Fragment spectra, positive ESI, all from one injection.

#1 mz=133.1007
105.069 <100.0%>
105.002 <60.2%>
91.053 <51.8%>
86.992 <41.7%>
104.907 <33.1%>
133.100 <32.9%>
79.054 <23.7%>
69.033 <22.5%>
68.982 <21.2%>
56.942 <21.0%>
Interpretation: Ion formula C10H13+; adduct and structure open. A better scan would help confirm this. Eluted at 16 s.

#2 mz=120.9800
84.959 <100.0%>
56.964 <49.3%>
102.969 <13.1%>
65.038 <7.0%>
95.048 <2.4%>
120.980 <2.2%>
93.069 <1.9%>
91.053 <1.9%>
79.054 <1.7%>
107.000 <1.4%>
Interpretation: Likely calcium adduct ion: CaCH5O4+. Eluted at 37 s.

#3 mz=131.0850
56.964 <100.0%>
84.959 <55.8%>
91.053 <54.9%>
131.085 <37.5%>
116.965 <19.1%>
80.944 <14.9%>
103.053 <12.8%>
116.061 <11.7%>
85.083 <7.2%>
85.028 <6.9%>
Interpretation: Best ion formula, uncertain: C10H11+. The call may need more than this one scan. Some main peaks are unassigned, so the spectrum may be mixed. Eluted at 40 s.

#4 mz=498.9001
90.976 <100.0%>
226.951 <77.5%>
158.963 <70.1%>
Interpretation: Likely salt cluster ion: C7H3O10F6Na6+. Eluted at 54 s.

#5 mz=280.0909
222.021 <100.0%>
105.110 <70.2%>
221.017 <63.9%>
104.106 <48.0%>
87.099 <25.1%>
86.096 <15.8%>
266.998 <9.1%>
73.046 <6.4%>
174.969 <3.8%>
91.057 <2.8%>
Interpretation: Ion formula C8H20NNaO6P+; adduct and structure open. Some main peaks are unassigned, so the spectrum may be mixed. Eluted at 62 s.

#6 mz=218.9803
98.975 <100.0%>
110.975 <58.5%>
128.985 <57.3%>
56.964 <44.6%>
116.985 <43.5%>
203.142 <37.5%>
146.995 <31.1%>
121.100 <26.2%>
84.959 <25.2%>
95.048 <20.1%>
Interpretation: Likely calcium adduct ion: CaC5H7O7+. Eluted at 84 s.

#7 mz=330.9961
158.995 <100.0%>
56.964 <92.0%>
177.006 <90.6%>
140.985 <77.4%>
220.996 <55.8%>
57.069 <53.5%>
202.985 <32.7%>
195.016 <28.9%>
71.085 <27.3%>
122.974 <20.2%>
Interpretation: Small ions: 71.085 C5H11+, 57.069 C4H9+. Eluted at 95 s.

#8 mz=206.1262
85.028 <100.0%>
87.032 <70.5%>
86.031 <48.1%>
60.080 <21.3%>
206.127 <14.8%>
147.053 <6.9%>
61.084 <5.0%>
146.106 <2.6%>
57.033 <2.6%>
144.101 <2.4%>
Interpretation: Small ions: 60.080 C3H10N+. Eluted at 100 s.

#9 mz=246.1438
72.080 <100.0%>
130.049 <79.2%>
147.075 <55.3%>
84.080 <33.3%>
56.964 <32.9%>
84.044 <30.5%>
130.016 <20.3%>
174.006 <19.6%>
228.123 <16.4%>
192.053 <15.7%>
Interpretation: Best ion formula, uncertain: C10H20N3O4+. The call may need more than this one scan. Eluted at 103 s.
Annotated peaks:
- 147.075 C5H11N2O3+
- 130.049 C5H8NO3+
- 84.080 C5H10N+
- 84.044 C4H6NO+
- 72.080 C4H10N+

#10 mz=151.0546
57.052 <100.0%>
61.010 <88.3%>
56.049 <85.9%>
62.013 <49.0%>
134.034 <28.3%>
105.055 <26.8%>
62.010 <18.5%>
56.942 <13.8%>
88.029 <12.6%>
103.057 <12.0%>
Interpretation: Small ions: 56.049 C3H6N+. Eluted at 117 s.

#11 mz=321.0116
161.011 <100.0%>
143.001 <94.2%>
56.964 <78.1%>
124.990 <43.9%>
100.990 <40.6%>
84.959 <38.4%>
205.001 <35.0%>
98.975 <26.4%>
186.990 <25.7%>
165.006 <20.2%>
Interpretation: Likely calcium adduct ion: CaC9H13O10+. Eluted at 118 s.

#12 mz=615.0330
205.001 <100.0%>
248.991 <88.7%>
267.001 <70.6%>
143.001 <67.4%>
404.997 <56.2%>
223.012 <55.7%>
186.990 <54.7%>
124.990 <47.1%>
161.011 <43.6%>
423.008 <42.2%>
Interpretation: Formula candidates: C16H25O21P2+ 0.46. Eluted at 119 s.

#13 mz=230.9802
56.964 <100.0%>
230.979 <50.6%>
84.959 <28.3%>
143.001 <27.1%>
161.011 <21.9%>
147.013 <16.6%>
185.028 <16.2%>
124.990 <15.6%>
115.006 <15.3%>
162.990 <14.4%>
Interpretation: Unknown. Eluted at 121 s.

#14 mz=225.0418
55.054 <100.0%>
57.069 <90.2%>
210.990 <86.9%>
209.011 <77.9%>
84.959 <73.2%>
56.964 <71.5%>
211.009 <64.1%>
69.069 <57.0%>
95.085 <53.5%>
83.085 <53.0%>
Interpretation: Small ions: 83.085 C6H11+, 69.069 C5H9+, 57.069 C4H9+, 55.054 C4H7+. Eluted at 122 s.

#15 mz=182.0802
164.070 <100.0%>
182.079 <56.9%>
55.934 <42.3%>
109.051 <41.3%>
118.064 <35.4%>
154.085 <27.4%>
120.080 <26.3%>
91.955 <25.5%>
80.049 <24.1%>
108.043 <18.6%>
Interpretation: Likely formula C9H11NO3 ([M+H]+, ion C9H12NO3+). Eluted at 125 s.
Annotated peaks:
- 182.079 C9H12NO3+ (precursor)
- 164.070 C9H10NO2+
- 154.085 C8H12NO2+
- 120.080 C8H10N+
- 118.064 C8H8N+
- 109.051 C6H7NO+•
- 108.043 C6H6NO+
- 80.049 C5H6N+

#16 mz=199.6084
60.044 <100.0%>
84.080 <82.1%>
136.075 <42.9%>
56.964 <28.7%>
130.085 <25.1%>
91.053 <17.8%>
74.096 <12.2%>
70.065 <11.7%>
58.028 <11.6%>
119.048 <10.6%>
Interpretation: No confident match or formula. Eluted at 132 s.

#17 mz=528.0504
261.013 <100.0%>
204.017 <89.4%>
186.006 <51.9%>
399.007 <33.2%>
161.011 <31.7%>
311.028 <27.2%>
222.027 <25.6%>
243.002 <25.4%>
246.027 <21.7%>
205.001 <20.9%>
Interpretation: Losses from the precursor: C5H7NO3 to 399.007. Eluted at 137 s.

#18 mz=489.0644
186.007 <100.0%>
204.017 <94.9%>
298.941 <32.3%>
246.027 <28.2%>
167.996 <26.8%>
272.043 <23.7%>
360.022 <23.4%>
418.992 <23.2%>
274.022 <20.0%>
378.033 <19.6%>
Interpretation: Losses from the precursor: C5H7NO3 to 360.022. Eluted at 138 s.

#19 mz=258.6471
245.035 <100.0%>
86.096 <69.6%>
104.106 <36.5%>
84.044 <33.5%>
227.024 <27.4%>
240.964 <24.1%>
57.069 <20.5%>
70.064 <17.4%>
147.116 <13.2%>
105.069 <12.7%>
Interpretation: Small ions: 57.069 C4H9+. Eluted at 141 s.

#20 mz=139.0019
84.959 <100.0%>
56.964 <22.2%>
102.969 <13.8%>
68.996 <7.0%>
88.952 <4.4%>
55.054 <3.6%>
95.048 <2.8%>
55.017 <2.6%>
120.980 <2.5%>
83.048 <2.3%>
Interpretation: Best ion formula, uncertain: C6H3O4+. Some main peaks are unassigned, so the spectrum may be mixed. Eluted at 149 s.

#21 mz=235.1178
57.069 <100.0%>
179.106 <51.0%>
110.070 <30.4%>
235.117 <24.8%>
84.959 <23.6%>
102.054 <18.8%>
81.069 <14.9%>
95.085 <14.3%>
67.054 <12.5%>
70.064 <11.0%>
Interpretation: [M+H]+ of C11H14N4O2; best candidate, uncertain: Cyclo(his-pro), O=C1C(Cc2cnc[nH]2)N=C(O)C2CCCN12. Class: Carboxylic acids and derivatives. Eluted at 175 s.
Annotated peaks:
- 235.117 C11H15N4O2+ (precursor)
- 110.070 C5H8N3+
- 102.054 C4H8NO2+
- 95.085 C7H11+
- 81.069 C6H9+
- 70.064 C4H8N+
- 67.054 C5H7+
- 57.069 C4H9+
Structure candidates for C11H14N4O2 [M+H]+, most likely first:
- Cyclo(his-pro), O=C1C(Cc2cnc[nH]2)N=C(O)C2CCCN12: 0.69
- none of these: 0.31

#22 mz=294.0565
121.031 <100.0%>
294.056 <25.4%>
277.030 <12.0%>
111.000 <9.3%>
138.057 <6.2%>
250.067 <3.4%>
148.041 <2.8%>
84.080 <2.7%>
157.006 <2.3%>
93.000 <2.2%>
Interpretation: Likely formula C9H15N3O4S2 ([M+H]+, ion C9H16N3O4S2+). Eluted at 199 s.
Annotated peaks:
- 294.056 C9H16N3O4S2+ (precursor)
- 277.030 C9H13N2O4S2+
- 138.057 C4H12NO2S+
- 121.031 C4H9O2S+
- 111.000 C4H3N2S+
Structure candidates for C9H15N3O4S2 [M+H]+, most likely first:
- CS(=O)(=O)CCCNc1nc(C(N)C(=O)O)cs1: 0.42
- none of these: 0.58

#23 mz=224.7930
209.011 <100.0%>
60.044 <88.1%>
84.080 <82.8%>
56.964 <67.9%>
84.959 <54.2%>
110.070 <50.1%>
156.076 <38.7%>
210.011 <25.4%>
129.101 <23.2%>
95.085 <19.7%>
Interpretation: Not annotated. Eluted at 208 s.

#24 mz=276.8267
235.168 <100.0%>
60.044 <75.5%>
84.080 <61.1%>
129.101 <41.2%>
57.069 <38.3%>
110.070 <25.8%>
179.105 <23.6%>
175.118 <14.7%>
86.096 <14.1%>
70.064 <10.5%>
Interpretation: Small ions: 70.064 C4H8N+, 60.044 C2H6NO+, 57.069 C4H9+. Eluted at 219 s.

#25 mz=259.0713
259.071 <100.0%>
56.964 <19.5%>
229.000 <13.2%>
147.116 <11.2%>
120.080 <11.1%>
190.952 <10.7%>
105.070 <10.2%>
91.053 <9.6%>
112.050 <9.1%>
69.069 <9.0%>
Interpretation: Small ions: 147.116 C11H15+, 112.050 C4H6N3O+, 105.070 C8H9+, 91.053 C7H7+, 69.069 C5H9+. Often a marker: 91.053 (benzyl or tropylium); isomers are possible. Eluted at 223 s.

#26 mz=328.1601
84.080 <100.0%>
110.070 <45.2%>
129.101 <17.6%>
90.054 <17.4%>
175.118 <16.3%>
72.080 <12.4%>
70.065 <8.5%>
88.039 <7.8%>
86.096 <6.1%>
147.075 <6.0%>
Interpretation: Best ion formula, uncertain: C13H22N5O5+. Eluted at 230 s.
Annotated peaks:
- 175.118 C6H15N4O2+
- 147.075 C5H11N2O3+
- 129.101 C6H13N2O+
- 110.070 C5H8N3+
- 90.054 C3H8NO2+
- 88.039 C3H6NO2+
- 86.096 C5H12N+
- 84.080 C5H10N+
- 72.080 C4H10N+
- 70.065 C4H8N+

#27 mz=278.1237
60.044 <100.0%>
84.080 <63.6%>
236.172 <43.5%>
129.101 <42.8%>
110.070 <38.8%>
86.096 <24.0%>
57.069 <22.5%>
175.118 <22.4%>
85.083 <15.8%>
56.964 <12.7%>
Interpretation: Small ions: 129.101 C6H13N2O+, 110.070 C5H8N3+, 86.096 C5H12N+, 84.080 C5H10N+, 60.044 C2H6NO+, 57.069 C4H9+. Often a marker: 110.070 (histidine immonium), 86.096 (leucine or isoleucine immonium), 84.080 (lysine or pipecolate immonium); isomers are possible. Eluted at 232 s.

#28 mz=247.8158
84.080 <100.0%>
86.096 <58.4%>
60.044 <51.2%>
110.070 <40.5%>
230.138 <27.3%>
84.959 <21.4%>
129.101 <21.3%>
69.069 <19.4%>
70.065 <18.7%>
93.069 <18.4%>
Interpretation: Unassigned. Eluted at 235 s.

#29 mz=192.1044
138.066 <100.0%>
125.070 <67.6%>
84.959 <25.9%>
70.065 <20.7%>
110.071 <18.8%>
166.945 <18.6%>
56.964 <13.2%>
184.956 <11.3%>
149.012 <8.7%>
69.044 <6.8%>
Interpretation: Ion formula C8H18NO2S+; adduct and structure open. May be an in-source fragment. Some main peaks are unassigned, so the spectrum may be mixed. Eluted at 237 s.

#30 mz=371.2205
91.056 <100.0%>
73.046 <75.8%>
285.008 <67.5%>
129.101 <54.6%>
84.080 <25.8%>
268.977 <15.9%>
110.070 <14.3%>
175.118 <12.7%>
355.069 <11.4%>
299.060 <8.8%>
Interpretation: Reads as metal adduct ion. Eluted at 238 s.

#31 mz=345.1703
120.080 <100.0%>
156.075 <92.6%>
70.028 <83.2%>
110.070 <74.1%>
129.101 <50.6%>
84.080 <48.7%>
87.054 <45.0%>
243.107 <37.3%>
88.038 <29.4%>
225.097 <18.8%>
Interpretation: Small ions: 156.075 C6H10N3O2+, 129.101 C6H13N2O+, 120.080 C8H10N+, 110.070 C5H8N3+, 88.038 C3H6NO2+, 87.054 C3H7N2O+, 84.080 C5H10N+, 70.028 C3H4NO+. Often a marker: 120.080 (phenylalanine immonium), 110.070 (histidine immonium), 84.080 (lysine or pipecolate immonium); isomers are possible. Eluted at 243 s.

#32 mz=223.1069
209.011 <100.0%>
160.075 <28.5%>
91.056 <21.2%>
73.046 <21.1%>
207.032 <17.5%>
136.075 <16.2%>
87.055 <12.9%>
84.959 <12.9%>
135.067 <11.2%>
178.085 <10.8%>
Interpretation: Ion formula C11H15N2O3+; adduct and structure open. Another ion of the same compound would help confirm this. Some main peaks are unassigned, so the spectrum may be mixed. Eluted at 254 s.

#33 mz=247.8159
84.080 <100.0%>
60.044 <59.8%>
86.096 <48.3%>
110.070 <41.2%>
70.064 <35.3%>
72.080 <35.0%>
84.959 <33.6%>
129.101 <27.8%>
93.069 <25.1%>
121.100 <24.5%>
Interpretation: No annotation. Eluted at 258 s.

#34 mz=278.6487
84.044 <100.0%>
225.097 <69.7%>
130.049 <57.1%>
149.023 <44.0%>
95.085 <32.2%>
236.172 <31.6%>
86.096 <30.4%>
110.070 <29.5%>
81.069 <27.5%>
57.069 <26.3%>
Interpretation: Small ions: 57.069 C4H9+. Eluted at 265 s.

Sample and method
Sample origin: Homo sapiens
Acquired on: Orbitrap Fusion Lumos
Group: suite 3 material A
Extract: cold ethanol protein precipitation
Material: plasma (NIST RM 8231 suite)
Method: C18 HSS T3, positive mode
Title: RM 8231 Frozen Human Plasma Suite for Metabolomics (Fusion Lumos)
